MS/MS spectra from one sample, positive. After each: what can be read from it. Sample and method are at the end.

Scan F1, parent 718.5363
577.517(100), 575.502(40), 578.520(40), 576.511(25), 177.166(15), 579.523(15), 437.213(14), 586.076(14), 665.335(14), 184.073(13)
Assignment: Ion formula probably C39H77NO8P+. tR 347 s.

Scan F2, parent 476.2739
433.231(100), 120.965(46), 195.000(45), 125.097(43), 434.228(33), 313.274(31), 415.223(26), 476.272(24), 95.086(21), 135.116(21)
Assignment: Likely the lipid LPE 16:0 (C21H44NO7P, [M+Na]+). Confidence 0.74. tR 391 s.
Peak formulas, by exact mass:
m/z 95.086 C7H11+
m/z 135.116 C10H15+
m/z 313.274 C19H37O3+
m/z 415.223 C19H37NaO6P+
m/z 433.231 C19H39NaO7P+
m/z 434.228 C18H38NNaO7P+
m/z 476.272 precursor

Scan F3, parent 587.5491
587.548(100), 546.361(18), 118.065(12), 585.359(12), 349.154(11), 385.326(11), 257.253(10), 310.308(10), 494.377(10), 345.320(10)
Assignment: Composition C36H72N2NaO2+; not identified further. Another ion of the same compound would help confirm this. tR 620 s.

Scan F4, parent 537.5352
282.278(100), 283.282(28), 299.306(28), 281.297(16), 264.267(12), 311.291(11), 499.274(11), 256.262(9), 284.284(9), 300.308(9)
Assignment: Ion formula probably C34H69N2O2+. Confidence 0.60. tR 621 s.
Ranked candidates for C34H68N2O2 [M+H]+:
N-[2-(hexadecanoylamino)ethyl]hexadecanamide, CCCCCCCCCCCCCCCC(=O)NCCNC(=O)CCCCCCCCCCCCCCC: 29%
2-hexyl-N-[2-(2-hexyldecanoylamino)ethyl]decanamide, CCCCCCCCC(CCCCCC)C(=O)NCCNC(=O)C(CCCCCC)CCCCCCCC: 5%
something else: 66%
Peak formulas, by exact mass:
m/z 256.262 C16H34NO+
m/z 264.267 C18H34N+
m/z 282.278 C18H36NO+
m/z 299.306 C18H39N2O+
m/z 311.291 C20H39O2+

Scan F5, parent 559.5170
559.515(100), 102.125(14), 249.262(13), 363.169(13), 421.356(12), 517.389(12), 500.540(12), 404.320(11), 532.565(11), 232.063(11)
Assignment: Ion formula probably C34H68N2NaO2+. Another ion of the same compound would help confirm this. tR 622 s.

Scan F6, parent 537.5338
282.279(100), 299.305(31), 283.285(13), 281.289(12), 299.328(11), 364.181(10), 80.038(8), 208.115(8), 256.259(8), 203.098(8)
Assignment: Ion C34H69N2O2+, likely [M+H]+ of C34H68N2O2; structure open. Class: Fatty Acyls. Confidence 0.75. tR 623 s.
Ranked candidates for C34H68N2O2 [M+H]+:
N-[2-(hexadecanoylamino)ethyl]hexadecanamide, CCCCCCCCCCCCCCCC(=O)NCCNC(=O)CCCCCCCCCCCCCCC: 38%
2-hexyl-N-[2-(2-hexyldecanoylamino)ethyl]decanamide, CCCCCCCCC(CCCCCC)C(=O)NCCNC(=O)C(CCCCCC)CCCCCCCC: 4%
something else: 58%
Peak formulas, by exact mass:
m/z 282.279 C18H36NO+
m/z 299.305 C18H39N2O+
m/z 299.328 C20H43O+

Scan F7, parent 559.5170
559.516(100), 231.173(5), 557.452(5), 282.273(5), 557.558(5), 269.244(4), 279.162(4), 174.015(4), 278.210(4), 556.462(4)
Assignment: Composition C34H68N2NaO2+; not identified further. Another ion of the same compound would help confirm this. tR 627 s.

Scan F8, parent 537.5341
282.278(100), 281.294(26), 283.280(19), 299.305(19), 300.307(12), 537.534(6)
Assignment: [M+H]+ of C34H68N2O2; a weak lead is N-[2-(hexadecanoylamino)ethyl]hexadecanamide, CCCCCCCCCCCCCCCC(=O)NCCNC(=O)CCCCCCCCCCCCCCC or something close to it. A better scan would help confirm this. Confidence 0.50. tR 627 s.
Ranked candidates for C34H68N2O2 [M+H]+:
N-[2-(hexadecanoylamino)ethyl]hexadecanamide, CCCCCCCCCCCCCCCC(=O)NCCNC(=O)CCCCCCCCCCCCCCC: 32%
something else: 68%
Peak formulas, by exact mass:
m/z 281.294 C18H37N2+
m/z 282.278 C18H36NO+
m/z 299.305 C18H39N2O+
m/z 537.534 precursor

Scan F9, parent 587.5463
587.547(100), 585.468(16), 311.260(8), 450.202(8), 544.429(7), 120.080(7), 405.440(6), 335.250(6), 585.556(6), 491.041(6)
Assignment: Ion formula probably C36H72N2NaO2+. Another ion of the same compound would help confirm this. tR 627 s.

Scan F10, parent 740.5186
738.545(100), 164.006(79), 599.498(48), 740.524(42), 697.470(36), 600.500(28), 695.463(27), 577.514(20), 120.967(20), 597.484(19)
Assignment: Ion formula probably C39H76NNaO8P+. Class: Glycerophospholipids. Confidence 0.75. tR 629 s.
Peak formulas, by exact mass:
m/z 120.967 C2H2O4P+
m/z 599.498 C37H68NaO4+
m/z 600.500 C38H66NO4+
m/z 695.463 C37H69NaO8P+
m/z 697.470 C37H71NaO8P+
m/z 740.524 precursor

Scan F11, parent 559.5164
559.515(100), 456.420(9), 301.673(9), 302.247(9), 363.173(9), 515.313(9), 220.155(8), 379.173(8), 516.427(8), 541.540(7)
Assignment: Ion formula probably C34H68N2NaO2+. Another ion of the same compound would help confirm this. tR 657 s.

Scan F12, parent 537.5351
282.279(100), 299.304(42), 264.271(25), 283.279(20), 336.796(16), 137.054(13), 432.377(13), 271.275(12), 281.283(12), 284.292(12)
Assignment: Ion C34H69N2O2+, likely [M+H]+ of C34H68N2O2; structure open. Class: Fatty Acyls. Confidence 0.75. tR 670 s.
Ranked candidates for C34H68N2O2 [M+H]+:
N-[2-(hexadecanoylamino)ethyl]hexadecanamide, CCCCCCCCCCCCCCCC(=O)NCCNC(=O)CCCCCCCCCCCCCCC: 38%
2-hexyl-N-[2-(2-hexyldecanoylamino)ethyl]decanamide, CCCCCCCCC(CCCCCC)C(=O)NCCNC(=O)C(CCCCCC)CCCCCCCC: 3%
something else: 59%
Peak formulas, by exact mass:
m/z 271.275 C16H35N2O+
m/z 281.283 C19H37O+
m/z 282.279 C18H36NO+
m/z 284.292 C18H38NO+
m/z 299.304 C18H39N2O+

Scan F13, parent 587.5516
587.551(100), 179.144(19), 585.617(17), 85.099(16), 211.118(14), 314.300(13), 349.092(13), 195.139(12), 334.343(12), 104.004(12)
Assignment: Ion formula probably C36H72N2NaO2+. Another ion of the same compound would help confirm this. tR 684 s.

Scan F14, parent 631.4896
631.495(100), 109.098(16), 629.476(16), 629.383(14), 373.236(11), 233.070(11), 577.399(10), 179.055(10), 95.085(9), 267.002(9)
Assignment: Ion formula probably C39H67O6+. A better scan would help confirm this. tR 687 s.

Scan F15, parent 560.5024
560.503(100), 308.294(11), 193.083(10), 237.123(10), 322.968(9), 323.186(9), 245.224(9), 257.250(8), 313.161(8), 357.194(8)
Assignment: Composition C34H67NNaO3+; not identified further. Another ion of the same compound would help confirm this. tR 744 s.

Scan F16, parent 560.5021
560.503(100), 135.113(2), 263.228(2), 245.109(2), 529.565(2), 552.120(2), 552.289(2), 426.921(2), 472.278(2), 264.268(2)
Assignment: Composition C34H67NNaO3+; not identified further. Another ion of the same compound would help confirm this. tR 746 s.

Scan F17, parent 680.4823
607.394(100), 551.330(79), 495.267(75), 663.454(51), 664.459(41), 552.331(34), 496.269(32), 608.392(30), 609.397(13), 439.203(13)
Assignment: Likely Tris(2,4-di-tert-butylphenyl)phosphate, CC(C)(C)c1ccc(OP(=O)(Oc2ccc(C(C)(C)C)cc2C(C)(C)C)Oc2ccc(C(C)(C)C)cc2C(C)(C)C)c(C(C)(C)C)c1 (C42H63O4P, [M+NH4]+). Class: Organic phosphoric acids and derivatives. Confidence 0.73. tR 763 s.
Ranked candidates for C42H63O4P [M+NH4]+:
Tris(2,4-di-tert-butylphenyl)phosphate, CC(C)(C)c1ccc(OP(=O)(Oc2ccc(C(C)(C)C)cc2C(C)(C)C)Oc2ccc(C(C)(C)C)cc2C(C)(C)C)c(C(C)(C)C)c1: 73%
something else: 27%
Peak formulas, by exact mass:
m/z 439.203 C26H32O4P+
m/z 495.267 C30H40O4P+
m/z 551.330 C34H48O4P+
m/z 607.394 C38H56O4P+
m/z 663.454 C42H64O4P+

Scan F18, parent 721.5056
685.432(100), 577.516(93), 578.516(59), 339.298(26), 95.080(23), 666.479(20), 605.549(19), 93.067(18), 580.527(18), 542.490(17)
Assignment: Ion formula probably C44H70N2O4P+. Another ion of the same compound would help confirm this. tR 764 s.

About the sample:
Species named by the depositors: Homo sapiens
Acquired on: maXis
Study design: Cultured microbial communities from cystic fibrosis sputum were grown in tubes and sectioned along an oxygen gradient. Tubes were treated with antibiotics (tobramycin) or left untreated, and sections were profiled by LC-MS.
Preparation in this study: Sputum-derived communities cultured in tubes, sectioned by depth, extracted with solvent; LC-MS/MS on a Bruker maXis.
Material: sputum culture section
Treatment: untreated
Study: 3D WinCF Tubes
